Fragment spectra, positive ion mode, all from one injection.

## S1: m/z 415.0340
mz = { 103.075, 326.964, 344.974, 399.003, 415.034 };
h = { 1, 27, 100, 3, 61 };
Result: Reads as inorganic or metal-containing ion. (p = 0.80). Observed at 3122 s.

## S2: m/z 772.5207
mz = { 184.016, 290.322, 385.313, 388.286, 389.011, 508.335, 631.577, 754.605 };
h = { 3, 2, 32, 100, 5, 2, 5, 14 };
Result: Composition C45H75NO7P+; not identified further. Class: Glycerophospholipids. This scan alone may not settle the call. (p = 0.97). Observed at 2911 s.

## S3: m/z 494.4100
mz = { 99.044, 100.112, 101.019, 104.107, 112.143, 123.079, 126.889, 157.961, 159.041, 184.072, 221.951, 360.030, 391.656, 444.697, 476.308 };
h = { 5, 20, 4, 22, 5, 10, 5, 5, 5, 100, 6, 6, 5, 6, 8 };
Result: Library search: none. Formula: undetermined. Low-mass fragments fit 104.107 C5H14NO+, 100.112 C6H14N+. Observed at 2761 s.

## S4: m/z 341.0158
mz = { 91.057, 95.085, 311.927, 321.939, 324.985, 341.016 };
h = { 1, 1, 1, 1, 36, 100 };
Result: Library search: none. Candidate ion formulas, none certain: C14H14ClN2O2S2+, score 0.21. Observed at 3130 s.

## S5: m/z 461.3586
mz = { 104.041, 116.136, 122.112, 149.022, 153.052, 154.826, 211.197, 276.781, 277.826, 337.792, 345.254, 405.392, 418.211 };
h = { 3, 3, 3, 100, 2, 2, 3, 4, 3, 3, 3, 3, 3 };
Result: Likely formula C29H48O4 ([M+H]+, ion C29H49O4+). Class: Benzene and substituted derivatives. This scan alone may not settle the call. (p = 0.86). Observed at 3042 s.
Chance of each structure for C29H48O4 [M+H]+: 0.13 1-O-decyl 2-O-undecyl benzene-1,2-dicarboxylate, CCCCCCCCCCCOC(=O)c1ccccc1C(=O)OCCCCCCCCCC | 0.08 2-henicosoxycarbonylbenzoic acid, CCCCCCCCCCCCCCCCCCCCCOC(=O)c1ccccc1C(=O)O | 0.79 not listed
Fragment ions: 149.022: C8H5O3+

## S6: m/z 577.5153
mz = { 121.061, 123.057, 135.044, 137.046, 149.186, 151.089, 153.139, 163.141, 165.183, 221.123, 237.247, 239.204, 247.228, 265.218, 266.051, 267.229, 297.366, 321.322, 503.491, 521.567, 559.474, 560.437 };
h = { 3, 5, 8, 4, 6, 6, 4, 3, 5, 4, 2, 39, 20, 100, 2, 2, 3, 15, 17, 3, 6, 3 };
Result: Composition C37H69O4+; not identified further. This scan alone may not settle the call. Observed at 2723 s.

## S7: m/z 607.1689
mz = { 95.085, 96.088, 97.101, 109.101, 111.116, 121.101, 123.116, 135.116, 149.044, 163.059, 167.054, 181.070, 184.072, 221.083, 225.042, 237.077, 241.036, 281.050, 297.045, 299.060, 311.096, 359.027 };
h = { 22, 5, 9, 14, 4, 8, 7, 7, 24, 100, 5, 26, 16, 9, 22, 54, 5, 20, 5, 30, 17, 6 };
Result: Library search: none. Formula: undetermined. Low-mass fragments fit 135.116 C10H15+, 123.116 C9H15+, 121.101 C9H13+, 109.101 C8H13+, 97.101 C7H13+, 95.085 C7H11+. Observed at 2970 s.

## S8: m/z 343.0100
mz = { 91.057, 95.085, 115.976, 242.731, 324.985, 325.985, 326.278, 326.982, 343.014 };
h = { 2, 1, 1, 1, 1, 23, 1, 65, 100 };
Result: Reads as inorganic or metal-containing ion. This scan alone may not settle the call. (p = 0.68). Observed at 2700 s.

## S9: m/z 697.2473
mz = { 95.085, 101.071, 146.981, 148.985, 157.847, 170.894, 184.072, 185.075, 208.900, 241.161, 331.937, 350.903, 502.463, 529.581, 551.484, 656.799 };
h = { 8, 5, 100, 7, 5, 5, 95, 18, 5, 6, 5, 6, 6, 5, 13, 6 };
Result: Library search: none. Formula: undetermined. Low-mass fragments fit 101.071 C4H9N2O+, 95.085 C7H11+. Observed at 2964 s.

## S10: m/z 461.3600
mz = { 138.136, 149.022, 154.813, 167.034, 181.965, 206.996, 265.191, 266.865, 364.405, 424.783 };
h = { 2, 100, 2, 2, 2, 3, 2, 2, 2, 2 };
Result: Tentative composition C29H49O4+. (p = 0.66). Observed at 3099 s.
Chance of each structure for C29H48O4 [M+H]+: 0.16 1-O-decyl 2-O-undecyl benzene-1,2-dicarboxylate, CCCCCCCCCCCOC(=O)c1ccccc1C(=O)OCCCCCCCCCC | 0.06 1-O-decyl 2-O-(9-methyldecyl) benzene-1,2-dicarboxylate, CCCCCCCCCCOC(=O)c1ccccc1C(=O)OCCCCCCCCC(C)C | 0.04 1-O-hexadecyl 2-O-(3-methylbutyl) benzene-1,2-dicarboxylate, CCCCCCCCCCCCCCCCOC(=O)c1ccccc1C(=O)OCCC(C)C | 0.04 2-O-heptan-2-yl 1-O-tetradecyl benzene-1,2-dicarboxylate, CCCCCCCCCCCCCCOC(=O)c1ccccc1C(=O)OC(C)CCCCC | 0.03 1-O-octyl 2-O-tridecyl benzene-1,2-dicarboxylate, CCCCCCCCCCCCCOC(=O)c1ccccc1C(=O)OCCCCCCCC | 0.67 not listed
Fragment ions: 149.022: C8H5O3+

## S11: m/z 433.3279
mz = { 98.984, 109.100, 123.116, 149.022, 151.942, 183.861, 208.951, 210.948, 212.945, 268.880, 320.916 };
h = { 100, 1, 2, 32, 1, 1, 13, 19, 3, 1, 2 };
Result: Tentative composition C27H45O4+. This scan alone may not settle the call. Much of the strong signal is not assigned to this ion. Observed at 2928 s.

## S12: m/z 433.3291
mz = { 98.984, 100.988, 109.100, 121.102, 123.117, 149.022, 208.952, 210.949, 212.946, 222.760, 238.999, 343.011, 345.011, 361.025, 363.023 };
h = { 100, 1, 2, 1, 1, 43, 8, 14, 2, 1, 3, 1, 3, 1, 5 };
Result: Tentative composition C27H45O4+. Much of the strong signal is not assigned to this ion. Observed at 2733 s.

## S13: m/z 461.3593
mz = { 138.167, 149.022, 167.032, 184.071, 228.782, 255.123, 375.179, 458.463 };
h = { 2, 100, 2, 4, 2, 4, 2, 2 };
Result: Likely formula C29H48O4 ([M+H]+, ion C29H49O4+). Class: Benzene and substituted derivatives. (p = 0.84). Observed at 2853 s.
Chance of each structure for C29H48O4 [M+H]+: 0.14 1-O-decyl 2-O-undecyl benzene-1,2-dicarboxylate, CCCCCCCCCCCOC(=O)c1ccccc1C(=O)OCCCCCCCCCC | 0.11 2-henicosoxycarbonylbenzoic acid, CCCCCCCCCCCCCCCCCCCCCOC(=O)c1ccccc1C(=O)O | 0.03 2-O-heptan-2-yl 1-O-tetradecyl benzene-1,2-dicarboxylate, CCCCCCCCCCCCCCOC(=O)c1ccccc1C(=O)OC(C)CCCCC | 0.03 1-O-octyl 2-O-tridecyl benzene-1,2-dicarboxylate, CCCCCCCCCCCCCOC(=O)c1ccccc1C(=O)OCCCCCCCC | 0.69 not listed
Fragment ions: 149.022: C8H5O3+

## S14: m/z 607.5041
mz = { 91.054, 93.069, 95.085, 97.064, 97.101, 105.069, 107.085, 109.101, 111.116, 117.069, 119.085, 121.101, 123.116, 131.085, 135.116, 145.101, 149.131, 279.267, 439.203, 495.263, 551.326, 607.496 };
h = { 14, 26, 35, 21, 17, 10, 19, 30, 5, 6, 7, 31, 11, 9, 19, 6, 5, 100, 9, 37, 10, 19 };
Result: Tentative composition C41H67O3+. Observed at 3095 s.
Fragment ions: 91.054: C7H7+ | 93.069: C7H9+ | 95.085: C7H11+ | 97.064: C6H9O+ | 97.101: C7H13+ | 105.069: C8H9+ | 107.085: C8H11+ | 109.101: C8H13+ | 111.116: C8H15+ | 117.069: C9H9+ | 119.085: C9H11+ | 121.101: C9H13+ | 123.116: C9H15+ | 131.085: C10H11+ | 135.116: C10H15+ | 145.101: C11H13+ | 149.131: C11H17+ | 279.267: C19H35O+

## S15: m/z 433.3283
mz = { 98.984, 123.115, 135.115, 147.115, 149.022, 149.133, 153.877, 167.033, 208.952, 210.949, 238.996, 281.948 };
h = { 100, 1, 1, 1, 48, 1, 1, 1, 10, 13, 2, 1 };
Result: Tentative composition C27H45O4+. Much of the strong signal is not assigned to this ion. Observed at 2796 s.

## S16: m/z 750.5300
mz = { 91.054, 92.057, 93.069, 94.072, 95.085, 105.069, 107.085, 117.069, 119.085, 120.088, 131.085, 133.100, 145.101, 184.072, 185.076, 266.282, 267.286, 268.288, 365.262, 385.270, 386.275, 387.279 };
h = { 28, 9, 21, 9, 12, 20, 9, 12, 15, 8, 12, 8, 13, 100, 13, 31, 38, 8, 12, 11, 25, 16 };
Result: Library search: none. Formula: undetermined. Low-mass fragments fit 145.101 C11H13+, 133.100 C10H13+, 131.085 C10H11+, 119.085 C9H11+, 117.069 C9H9+, 107.085 C8H11+, 105.069 C8H9+, 95.085 C7H11+, 93.069 C7H9+, 91.054 C7H7+. Observed at 3085 s.

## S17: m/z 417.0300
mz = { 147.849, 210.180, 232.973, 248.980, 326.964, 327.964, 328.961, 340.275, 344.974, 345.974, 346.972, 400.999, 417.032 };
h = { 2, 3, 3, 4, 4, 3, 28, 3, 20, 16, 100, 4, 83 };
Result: Reads as inorganic or metal-containing ion. (p = 0.80). Observed at 3126 s.

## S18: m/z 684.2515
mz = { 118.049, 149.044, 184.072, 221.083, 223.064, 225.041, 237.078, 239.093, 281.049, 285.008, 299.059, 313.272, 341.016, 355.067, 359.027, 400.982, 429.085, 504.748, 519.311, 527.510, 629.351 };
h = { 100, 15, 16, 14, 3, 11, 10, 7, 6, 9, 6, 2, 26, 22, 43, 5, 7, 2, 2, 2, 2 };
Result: Reads as siloxane background ion. (p = 0.95). Observed at 2962 s.

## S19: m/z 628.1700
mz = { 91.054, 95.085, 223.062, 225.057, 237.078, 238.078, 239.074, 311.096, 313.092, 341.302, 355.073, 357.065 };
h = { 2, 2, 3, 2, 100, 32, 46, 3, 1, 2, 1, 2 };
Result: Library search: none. Candidate ion formulas, none certain: C33H30N3O8S+, score 0.12. Observed at 3019 s.

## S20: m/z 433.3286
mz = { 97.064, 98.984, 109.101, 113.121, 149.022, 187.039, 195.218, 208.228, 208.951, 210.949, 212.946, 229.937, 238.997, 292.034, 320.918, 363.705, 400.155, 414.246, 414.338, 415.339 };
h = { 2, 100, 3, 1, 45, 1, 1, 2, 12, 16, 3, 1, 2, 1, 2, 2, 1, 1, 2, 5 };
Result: Tentative composition C27H45O4+. Much of the strong signal is not assigned to this ion. Observed at 2858 s.

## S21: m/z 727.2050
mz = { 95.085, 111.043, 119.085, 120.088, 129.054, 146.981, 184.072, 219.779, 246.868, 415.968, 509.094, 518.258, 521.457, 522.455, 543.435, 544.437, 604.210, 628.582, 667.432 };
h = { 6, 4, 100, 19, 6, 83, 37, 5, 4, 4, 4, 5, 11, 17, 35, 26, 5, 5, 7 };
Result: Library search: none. Formula: undetermined. Low-mass fragments fit 129.054 C6H9O3+, 119.085 C9H11+, 95.085 C7H11+. Observed at 2731 s.

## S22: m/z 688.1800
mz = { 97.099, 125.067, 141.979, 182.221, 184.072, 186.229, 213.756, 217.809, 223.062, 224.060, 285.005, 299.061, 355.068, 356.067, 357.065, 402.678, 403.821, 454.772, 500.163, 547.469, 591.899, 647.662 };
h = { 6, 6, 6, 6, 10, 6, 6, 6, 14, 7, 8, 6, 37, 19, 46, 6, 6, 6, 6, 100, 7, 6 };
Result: Reads as siloxane background ion. This scan alone may not settle the call. (p = 0.92). Observed at 2728 s.

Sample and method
Organism: Mus musculus
Acquired on: LTQ Orbitrap Velos
Sample: time: 1 days; material: lung; method: lipidomics LC-MS/MS positive mode, LTQ Orbitrap Velos
Title: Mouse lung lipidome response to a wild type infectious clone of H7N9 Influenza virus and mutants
